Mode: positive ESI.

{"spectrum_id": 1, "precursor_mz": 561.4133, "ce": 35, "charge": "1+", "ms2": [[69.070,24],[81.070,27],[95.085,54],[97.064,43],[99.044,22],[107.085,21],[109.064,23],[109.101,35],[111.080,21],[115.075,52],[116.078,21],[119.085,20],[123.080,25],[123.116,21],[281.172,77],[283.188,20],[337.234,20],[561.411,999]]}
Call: Best ion formula, uncertain: C32H58NaO6+. This scan alone may not settle the call. Estimated probability 0.74. RT = 674 s.
Annotated peaks: 69.070 C5H9+; 81.070 C6H9+; 95.085 C7H11+; 97.064 C6H9O+; 99.044 C5H7O2+; 107.085 C8H11+; 109.064 C7H9O+; 109.101 C8H13+; 111.080 C7H11O+; 115.075 C6H11O2+; 119.085 C9H11+; 123.080 C8H11O+; 123.116 C9H15+; 281.172 C14H26NaO4+; 283.188 C14H28NaO4+; 337.234 C18H34NaO4+; 561.411 C32H58NaO6+ (precursor)

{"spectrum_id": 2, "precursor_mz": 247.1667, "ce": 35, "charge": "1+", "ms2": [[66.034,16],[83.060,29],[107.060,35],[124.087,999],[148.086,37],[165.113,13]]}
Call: Best ion formula, uncertain: C12H19N6+. Estimated probability 0.74. RT = 680 s.
Annotated peaks: 124.087 C6H10N3+

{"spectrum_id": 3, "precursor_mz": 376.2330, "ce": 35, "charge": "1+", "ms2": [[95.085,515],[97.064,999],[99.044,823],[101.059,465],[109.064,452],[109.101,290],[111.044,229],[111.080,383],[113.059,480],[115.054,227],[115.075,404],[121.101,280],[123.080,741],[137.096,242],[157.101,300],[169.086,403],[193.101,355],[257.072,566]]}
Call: Likely formula C18H30O7 ([M+NH4]+, ion C18H34NO7+). Estimated probability 0.76. RT = 680 s.
Annotated peaks: 95.085 C7H11+; 97.064 C6H9O+; 99.044 C5H7O2+; 101.059 C5H9O2+; 109.064 C7H9O+; 109.101 C8H13+; 111.044 C6H7O2+; 111.080 C7H11O+; 113.059 C6H9O2+; 115.054 C9H7+; 115.075 C6H11O2+; 121.101 C9H13+; 123.080 C8H11O+; 137.096 C9H13O+; 157.101 C12H13+; 169.086 C9H13O3+; 193.101 C15H13+

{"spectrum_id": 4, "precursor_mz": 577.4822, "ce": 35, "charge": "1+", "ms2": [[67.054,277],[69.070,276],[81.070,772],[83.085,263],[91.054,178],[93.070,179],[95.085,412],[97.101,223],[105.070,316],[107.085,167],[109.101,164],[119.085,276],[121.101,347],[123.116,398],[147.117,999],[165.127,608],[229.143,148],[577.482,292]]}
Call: A weak lead: FA 36:3;O4, C36H66O6, [M+H-H2O]+. This scan alone may not settle the call. Estimated probability 0.62. RT = 686 s.
Annotated peaks: 67.054 C5H7+; 69.070 C5H9+; 81.070 C6H9+; 83.085 C6H11+; 91.054 C7H7+; 93.070 C7H9+; 95.085 C7H11+; 97.101 C7H13+; 105.070 C8H9+; 107.085 C8H11+; 109.101 C8H13+; 119.085 C9H11+; 121.101 C9H13+; 123.116 C9H15+; 147.117 C11H15+; 165.127 C11H17O+; 229.143 C12H21O4+; 577.482 C36H65O5+ (precursor)

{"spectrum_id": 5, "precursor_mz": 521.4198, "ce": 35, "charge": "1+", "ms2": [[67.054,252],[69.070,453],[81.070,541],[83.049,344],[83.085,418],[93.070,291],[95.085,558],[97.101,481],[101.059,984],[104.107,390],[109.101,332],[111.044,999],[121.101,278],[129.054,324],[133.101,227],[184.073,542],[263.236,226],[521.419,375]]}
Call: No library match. No confident formula. Fragments with one fitting formula: 133.101 C10H13+, 129.054 C6H9O3+, 121.101 C9H13+, 111.044 C6H7O2+, 109.101 C8H13+, 104.107 C5H14NO+, 101.059 C5H9O2+, 97.101 C7H13+, 95.085 C7H11+, 93.070 C7H9+, 83.085 C6H11+, 83.049 C5H7O+, 81.070 C6H9+, 69.070 C5H9+, 67.054 C5H7+. Possible markers: 104.107 (choline). RT = 674 s

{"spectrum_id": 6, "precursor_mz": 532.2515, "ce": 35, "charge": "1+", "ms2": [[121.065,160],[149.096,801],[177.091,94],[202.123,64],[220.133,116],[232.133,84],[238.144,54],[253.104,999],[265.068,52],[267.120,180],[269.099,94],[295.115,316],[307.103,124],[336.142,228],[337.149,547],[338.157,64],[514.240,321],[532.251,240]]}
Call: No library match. Candidate ion formulas, none certain: C26H39NNaO9+ 0.86. Top candidate: [M+Na]+ of C26H39NO9. Under C26H39NNaO9+: fragments: 514.240 C26H37NNaO8+, 338.157 C15H25NNaO6+, 336.142 C15H23NNaO6+, 295.115 C13H20NaO6+, 269.099 C11H18NaO6+, 267.120 C12H20NaO5+, 265.068 C11H14NaO6+, 253.104 C11H18NaO5+, 238.144 C13H20NO3+, 232.133 C14H18NO2+, 220.133 C13H18NO2+, 202.123 C13H16NO+, 177.091 C11H13O2+, 149.096 C10H13O+, 121.065 C8H9O+. Precursor loses H2O to 514.240. RT = 672 s

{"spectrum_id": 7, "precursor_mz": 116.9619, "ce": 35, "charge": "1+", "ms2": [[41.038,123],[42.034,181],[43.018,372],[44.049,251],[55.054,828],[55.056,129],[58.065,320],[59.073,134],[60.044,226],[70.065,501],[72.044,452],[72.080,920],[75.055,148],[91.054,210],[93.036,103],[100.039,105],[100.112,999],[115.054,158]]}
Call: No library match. No confident formula. RT = 679 s

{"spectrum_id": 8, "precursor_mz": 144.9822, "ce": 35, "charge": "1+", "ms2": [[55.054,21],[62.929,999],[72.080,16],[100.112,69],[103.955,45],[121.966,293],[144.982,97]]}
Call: Reads as inorganic or metal-containing ion. Estimated probability 0.80. RT = 675 s

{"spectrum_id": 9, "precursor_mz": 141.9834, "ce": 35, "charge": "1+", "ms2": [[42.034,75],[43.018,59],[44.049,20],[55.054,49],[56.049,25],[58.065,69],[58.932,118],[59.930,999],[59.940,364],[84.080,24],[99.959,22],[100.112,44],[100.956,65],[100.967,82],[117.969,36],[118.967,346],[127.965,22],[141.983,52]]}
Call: Reads as inorganic or metal-containing ion. Estimated probability 0.80. RT = 689 s

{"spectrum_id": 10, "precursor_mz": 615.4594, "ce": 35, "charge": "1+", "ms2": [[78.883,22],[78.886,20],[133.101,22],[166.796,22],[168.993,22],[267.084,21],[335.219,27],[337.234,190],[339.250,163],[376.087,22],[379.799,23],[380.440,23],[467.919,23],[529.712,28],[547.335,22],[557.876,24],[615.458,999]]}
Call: Best ion formula, uncertain: C36H64NaO6+. Estimated probability 0.66. RT = 685 s.
Annotated peaks: 133.101 C10H13+; 335.219 C18H32NaO4+; 337.234 C18H34NaO4+; 339.250 C18H36NaO4+; 615.458 C36H64NaO6+ (precursor)

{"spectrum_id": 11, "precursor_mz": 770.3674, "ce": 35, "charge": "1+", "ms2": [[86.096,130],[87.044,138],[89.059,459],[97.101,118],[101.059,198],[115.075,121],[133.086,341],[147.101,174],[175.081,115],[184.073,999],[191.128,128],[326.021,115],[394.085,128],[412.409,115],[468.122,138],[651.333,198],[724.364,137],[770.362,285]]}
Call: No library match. No confident formula. Fragments with one fitting formula: 147.101 C7H15O3+, 133.086 C6H13O3+, 115.075 C6H11O2+, 101.059 C5H9O2+, 97.101 C7H13+, 89.059 C4H9O2+, 87.044 C4H7O2+, 86.096 C5H12N+. Possible markers: 133.086 (polyethylene glycol unit), 89.059 (polyethylene glycol unit). RT = 663 s

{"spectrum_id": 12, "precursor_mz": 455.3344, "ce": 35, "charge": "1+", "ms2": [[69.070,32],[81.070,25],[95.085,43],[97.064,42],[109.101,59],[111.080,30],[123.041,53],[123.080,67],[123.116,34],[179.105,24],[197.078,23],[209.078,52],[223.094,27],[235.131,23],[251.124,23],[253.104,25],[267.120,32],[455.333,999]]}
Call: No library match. No confident formula. Fragments with one fitting formula: 123.116 C9H15+, 123.080 C8H11O+, 111.080 C7H11O+, 109.101 C8H13+, 97.064 C6H9O+, 95.085 C7H11+, 81.070 C6H9+, 69.070 C5H9+. RT = 684 s

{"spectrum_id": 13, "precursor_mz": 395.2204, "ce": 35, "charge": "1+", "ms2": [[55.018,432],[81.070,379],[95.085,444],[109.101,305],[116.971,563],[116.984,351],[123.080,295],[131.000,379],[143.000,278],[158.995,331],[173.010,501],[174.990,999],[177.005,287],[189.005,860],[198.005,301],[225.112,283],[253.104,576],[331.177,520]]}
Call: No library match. No confident formula. Fragments with one fitting formula: 123.080 C8H11O+, 109.101 C8H13+, 95.085 C7H11+, 81.070 C6H9+, 55.018 C3H3O+. RT = 683 s

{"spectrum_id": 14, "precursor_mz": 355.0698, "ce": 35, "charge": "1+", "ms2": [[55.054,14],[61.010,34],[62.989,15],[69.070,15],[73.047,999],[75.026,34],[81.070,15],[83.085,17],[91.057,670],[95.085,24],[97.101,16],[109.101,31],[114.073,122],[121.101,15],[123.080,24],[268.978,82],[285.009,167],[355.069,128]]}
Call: Reads as siloxane background ion. Estimated probability 0.95. RT = 671 s

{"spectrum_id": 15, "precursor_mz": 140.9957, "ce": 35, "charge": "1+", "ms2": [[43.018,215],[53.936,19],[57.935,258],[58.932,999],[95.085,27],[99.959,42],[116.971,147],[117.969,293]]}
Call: Reads as inorganic or metal-containing ion. Estimated probability 0.80. The spectrum may be mixed. RT = 677 s

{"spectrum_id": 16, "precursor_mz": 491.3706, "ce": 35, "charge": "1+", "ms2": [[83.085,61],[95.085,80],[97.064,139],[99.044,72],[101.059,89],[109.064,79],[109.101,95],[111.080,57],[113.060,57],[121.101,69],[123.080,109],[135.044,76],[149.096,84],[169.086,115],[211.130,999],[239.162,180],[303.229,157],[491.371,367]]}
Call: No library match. Candidate ion formulas, none certain: C28H52NaO5+ 0.09. Fragments with one fitting formula: 169.086 C9H13O3+, 149.096 C10H13O+, 123.080 C8H11O+, 121.101 C9H13+, 113.060 C6H9O2+, 111.080 C7H11O+, 109.101 C8H13+, 109.064 C7H9O+, 101.059 C5H9O2+, 99.044 C5H7O2+, 97.064 C6H9O+, 95.085 C7H11+, 83.085 C6H11+. RT = 686 s

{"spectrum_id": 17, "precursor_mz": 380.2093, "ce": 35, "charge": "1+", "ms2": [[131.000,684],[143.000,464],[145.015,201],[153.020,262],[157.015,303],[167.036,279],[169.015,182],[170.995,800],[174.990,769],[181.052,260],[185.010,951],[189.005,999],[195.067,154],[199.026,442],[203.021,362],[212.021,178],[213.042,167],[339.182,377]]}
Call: Reads as metal adduct ion. Estimated probability 0.60. RT = 685 s

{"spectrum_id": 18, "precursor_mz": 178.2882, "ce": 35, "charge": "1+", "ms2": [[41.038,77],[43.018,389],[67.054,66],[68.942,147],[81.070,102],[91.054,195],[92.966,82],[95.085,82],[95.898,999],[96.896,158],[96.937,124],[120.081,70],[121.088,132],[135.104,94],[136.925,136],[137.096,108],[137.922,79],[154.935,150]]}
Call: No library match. No confident formula. The spectrum may be mixed. RT = 665 s

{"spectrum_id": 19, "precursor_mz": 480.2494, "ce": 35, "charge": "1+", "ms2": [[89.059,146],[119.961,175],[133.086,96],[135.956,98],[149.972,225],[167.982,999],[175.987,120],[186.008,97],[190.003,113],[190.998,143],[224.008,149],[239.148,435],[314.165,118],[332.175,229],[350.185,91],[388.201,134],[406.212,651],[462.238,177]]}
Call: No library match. No confident formula. Precursor loses H2O to 462.238. Fragments with one fitting formula: 133.086 C6H13O3+, 89.059 C4H9O2+. RT = 667 s

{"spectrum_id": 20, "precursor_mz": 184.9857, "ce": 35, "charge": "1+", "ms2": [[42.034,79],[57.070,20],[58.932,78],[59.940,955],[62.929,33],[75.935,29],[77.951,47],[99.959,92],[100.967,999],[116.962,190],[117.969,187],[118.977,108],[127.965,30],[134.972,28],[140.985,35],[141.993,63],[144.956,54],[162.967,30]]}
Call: Reads as inorganic or metal-containing ion. Estimated probability 0.80. RT = 686 s

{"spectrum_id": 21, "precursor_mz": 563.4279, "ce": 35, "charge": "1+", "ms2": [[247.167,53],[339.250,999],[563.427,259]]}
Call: Likely formula C32H60O6 ([M+Na]+, ion C32H60NaO6+). Another ion of the same compound would help confirm this. Estimated probability 0.79. RT = 681 s.
Annotated peaks: 247.167 C14H24NaO2+; 339.250 C18H36NaO4+; 563.427 C32H60NaO6+ (precursor)

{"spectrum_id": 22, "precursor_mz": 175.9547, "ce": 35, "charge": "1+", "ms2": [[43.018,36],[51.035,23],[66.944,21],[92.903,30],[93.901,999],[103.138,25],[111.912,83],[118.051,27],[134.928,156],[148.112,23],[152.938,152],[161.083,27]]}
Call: Reads as inorganic or metal-containing ion. Estimated probability 0.80. RT = 666 s

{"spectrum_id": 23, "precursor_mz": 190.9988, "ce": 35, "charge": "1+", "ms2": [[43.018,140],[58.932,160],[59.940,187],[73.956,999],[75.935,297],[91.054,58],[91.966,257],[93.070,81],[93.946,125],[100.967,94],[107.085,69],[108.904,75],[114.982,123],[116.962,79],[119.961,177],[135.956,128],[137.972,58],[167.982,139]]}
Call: Reads as inorganic or metal-containing ion. Estimated probability 0.80. RT = 665 s

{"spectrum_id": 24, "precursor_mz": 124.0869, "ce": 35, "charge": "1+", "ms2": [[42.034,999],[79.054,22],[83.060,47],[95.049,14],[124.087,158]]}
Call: Likely 3,3'-Iminobispropanenitrile, N#CCCNCCC#N or a close isomer (C6H9N3, [M+H]+). Estimated probability 0.78. RT = 671 s.
Annotated peaks: 42.034 C2H4N+; 83.060 C4H7N2+; 124.087 C6H10N3+ (precursor)
Possible structures for C6H9N3 [M+H]+ (probability): 3,3'-Iminobispropanenitrile, N#CCCNCCC#N: 44%; none of these: 56%

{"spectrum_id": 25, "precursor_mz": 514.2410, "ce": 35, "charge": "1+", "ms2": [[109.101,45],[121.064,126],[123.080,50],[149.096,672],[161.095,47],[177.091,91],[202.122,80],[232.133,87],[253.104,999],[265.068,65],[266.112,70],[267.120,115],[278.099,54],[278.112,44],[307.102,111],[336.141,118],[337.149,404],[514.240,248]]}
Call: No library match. Candidate ion formulas, none certain: C32H36NO3S+ 0.12; C26H37NNaO8+ 0.09. Fragments with one fitting formula: 149.096 C10H13O+, 123.080 C8H11O+, 121.064 C8H9O+. RT = 674 s

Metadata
Organism: Homo sapiens
MS platform: Thermo Orbitrap Fusion Lumos Tribrid
Study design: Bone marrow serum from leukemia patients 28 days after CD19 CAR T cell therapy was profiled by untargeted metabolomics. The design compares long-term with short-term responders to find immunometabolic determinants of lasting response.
Time: day 28 after CAR T infusion
Method: reversed-phase positive
Treatment: CD19 CAR T cell therapy
Material: bone marrow serum
Clinical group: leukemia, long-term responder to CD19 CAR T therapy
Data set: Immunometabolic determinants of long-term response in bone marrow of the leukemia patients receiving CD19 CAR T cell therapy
